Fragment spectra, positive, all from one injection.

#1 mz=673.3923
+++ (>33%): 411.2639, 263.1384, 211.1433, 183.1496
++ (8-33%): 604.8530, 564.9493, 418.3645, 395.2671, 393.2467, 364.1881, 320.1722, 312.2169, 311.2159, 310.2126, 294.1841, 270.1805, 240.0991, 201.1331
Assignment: Best ion formula, uncertain: C34H53N6O8+. Eluted at 3.8 min.
Structure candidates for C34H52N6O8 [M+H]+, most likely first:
CCC(C)C(NC(=O)C1CCCN1C(=O)C(N)C(C)C)C(=O)NC(C(=O)N1CCCC1C(=O)NC(Cc1ccccc1)C(=O)O)C(C)O (in silico), p=0.13
not listed, p=0.87
Peak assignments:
411.2639: C25H35N2O3+
320.1722: C15H22N5O3+
310.2126: C16H28N3O3+
294.1841: C20H24NO+
270.1805: C13H24N3O3+
263.1384: C14H19N2O3+
240.0991: C12H16O5+•
211.1433: C11H19N2O2+
183.1496: C10H19N2O+

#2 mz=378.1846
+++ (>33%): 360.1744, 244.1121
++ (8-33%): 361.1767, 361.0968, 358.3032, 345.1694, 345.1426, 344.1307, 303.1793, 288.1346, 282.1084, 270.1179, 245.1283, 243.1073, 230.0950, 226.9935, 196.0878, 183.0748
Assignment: Best ion formula, uncertain: C27H24NO+. This scan alone may not settle the call. Eluted at 5.4 min.
Peak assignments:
360.1744: C27H22N+ loss of H2O
244.1121: C18H14N+

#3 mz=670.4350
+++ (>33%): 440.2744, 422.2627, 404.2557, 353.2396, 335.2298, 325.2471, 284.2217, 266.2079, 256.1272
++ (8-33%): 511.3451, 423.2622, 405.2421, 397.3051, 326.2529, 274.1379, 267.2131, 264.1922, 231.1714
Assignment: [M+H]+ of C33H59N5O9; a weak lead is Stephensiolide I, CCCCCCCCCCCC(=O)NC1C(=O)NC(CO)C(=O)NC(CO)C(=O)NC(C(C)C)C(=O)NC(C(C)CC)C(=O)OC1C or something close to it. Likely class: Peptidomimetics. Eluted at 7.0 min.
Structure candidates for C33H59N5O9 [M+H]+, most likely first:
Stephensiolide I, CCCCCCCCCCCC(=O)NC1C(=O)NC(CO)C(=O)NC(CO)C(=O)NC(C(C)C)C(=O)NC(C(C)CC)C(=O)OC1C, p=0.27
not listed, p=0.73
Peak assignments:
440.2744: C22H38N3O6+
423.2622: C23H37NO6+•
422.2627: C22H36N3O5+
397.3051: C22H41N2O4+
353.2396: C14H33N4O6+
284.2217: C16H30NO3+
266.2079: C11H28N3O4+
264.1922: C11H26N3O4+

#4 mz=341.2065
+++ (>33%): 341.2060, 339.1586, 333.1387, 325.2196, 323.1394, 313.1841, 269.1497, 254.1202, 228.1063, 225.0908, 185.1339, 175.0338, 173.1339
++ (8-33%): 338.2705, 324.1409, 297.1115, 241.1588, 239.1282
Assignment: Best ion formula, uncertain: C20H30NaO3+. This scan alone may not settle the call. Some main peaks are unassigned, so the spectrum may be mixed. Eluted at 7.2 min.

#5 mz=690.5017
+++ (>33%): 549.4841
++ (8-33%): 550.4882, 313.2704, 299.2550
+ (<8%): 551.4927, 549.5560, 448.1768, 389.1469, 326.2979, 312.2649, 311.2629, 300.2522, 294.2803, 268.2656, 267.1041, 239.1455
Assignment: Best ion formula, uncertain: C33H72NO13+. The call may need more than this one scan. Eluted at 7.3 min.

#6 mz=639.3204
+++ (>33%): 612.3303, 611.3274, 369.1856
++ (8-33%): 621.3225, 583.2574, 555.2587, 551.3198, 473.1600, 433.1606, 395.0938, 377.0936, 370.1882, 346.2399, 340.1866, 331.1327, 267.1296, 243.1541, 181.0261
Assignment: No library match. Formula: undetermined. Neutral losses: CO to 611.3274, C4H8 to 583.2574. Eluted at 7.8 min.

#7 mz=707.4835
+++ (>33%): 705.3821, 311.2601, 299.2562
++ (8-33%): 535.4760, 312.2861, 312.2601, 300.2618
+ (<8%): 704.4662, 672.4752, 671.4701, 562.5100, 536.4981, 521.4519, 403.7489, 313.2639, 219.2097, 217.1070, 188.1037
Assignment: Best ion formula, uncertain: C37H72O10P+. Eluted at 7.8 min.

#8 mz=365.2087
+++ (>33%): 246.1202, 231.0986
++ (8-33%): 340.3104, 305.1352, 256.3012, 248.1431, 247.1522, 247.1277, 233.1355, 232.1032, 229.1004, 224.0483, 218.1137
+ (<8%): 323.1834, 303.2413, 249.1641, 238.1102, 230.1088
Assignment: Best ion formula, uncertain: C22H30NaO3+. This ion alone may not settle the call. Eluted at 8.0 min.

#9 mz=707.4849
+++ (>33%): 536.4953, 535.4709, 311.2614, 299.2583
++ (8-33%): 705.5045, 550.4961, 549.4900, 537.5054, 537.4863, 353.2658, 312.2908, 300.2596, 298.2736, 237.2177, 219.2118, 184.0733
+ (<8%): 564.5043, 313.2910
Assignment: Best ion formula, uncertain: C37H72O10P+. Eluted at 8.7 min.
Peak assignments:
537.4863: C34H65O4+
535.4709: C34H63O4+
299.2583: C18H35O3+

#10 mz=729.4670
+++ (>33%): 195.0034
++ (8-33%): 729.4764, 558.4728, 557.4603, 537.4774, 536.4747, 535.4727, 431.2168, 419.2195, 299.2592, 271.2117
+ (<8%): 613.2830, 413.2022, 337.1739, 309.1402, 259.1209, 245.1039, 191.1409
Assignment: Best ion formula, uncertain: C37H71NaO10P+. Eluted at 8.8 min.
Peak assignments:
535.4727: C34H63O4+
419.2195: C20H36O7P+
337.1739: C13H31NaO6P+
299.2592: C18H35O3+
195.0034: C3H9NaO6P+
191.1409: C11H20NaO+

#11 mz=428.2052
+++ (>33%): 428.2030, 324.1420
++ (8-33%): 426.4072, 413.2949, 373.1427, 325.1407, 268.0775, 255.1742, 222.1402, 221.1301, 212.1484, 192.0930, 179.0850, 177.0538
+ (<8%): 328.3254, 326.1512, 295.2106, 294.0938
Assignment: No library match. Formula candidates: C17H35NO9P+ (score 0.20, explains 70%). Eluted at 9.0 min.

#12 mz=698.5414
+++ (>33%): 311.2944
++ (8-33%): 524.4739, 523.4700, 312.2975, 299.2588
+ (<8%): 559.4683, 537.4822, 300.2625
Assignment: [M+NH4]+ of C36H72O11; a weak lead is CCCCCCCCCCCCCCCCCC(=O)OCCOCCOCCOCCOCCOCCOCCOCCOCCO or something close to it. Eluted at 9.0 min.
Structure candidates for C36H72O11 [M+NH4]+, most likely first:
CCCCCCCCCCCCCCCCCC(=O)OCCOCCOCCOCCOCCOCCOCCOCCOCCO, p=0.54
not listed, p=0.46
Peak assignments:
523.4700: C33H63O4+
311.2944: C20H39O2+
299.2588: C18H35O3+

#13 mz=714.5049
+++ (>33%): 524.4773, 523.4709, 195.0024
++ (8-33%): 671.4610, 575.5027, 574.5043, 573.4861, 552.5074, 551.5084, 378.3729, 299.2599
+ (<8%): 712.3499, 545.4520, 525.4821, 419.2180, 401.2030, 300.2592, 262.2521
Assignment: A weak lead: PE 34:3, C39H72NO8P, [M+H]+. Eluted at 9.5 min.
Peak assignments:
671.4610: C37H68O8P+ loss of C2H5N
575.5027: C37H67O4+
573.4861: C37H65O4+
523.4709: C33H63O4+
419.2180: C20H36O7P+
378.3729: C25H48NO+
299.2599: C21H33N+•
262.2521: C18H32N+

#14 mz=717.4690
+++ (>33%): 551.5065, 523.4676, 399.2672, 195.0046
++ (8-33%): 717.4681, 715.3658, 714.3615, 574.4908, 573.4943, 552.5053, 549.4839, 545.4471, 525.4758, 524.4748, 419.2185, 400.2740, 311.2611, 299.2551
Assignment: Best ion formula, uncertain: C36H71NaO10P+. Eluted at 9.8 min.
Peak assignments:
717.4681: precursor
549.4839: C33H66NaO4+
523.4676: C31H64NaO4+
399.2672: C22H40O4P+

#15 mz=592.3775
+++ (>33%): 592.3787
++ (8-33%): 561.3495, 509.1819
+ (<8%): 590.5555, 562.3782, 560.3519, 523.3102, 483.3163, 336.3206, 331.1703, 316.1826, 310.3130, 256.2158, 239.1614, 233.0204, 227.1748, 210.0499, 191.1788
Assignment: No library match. Formula: undetermined. Neutral losses: CH4O to 560.3519. Eluted at 10.0 min.

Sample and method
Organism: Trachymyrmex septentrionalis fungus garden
Acquired on: maXis
Run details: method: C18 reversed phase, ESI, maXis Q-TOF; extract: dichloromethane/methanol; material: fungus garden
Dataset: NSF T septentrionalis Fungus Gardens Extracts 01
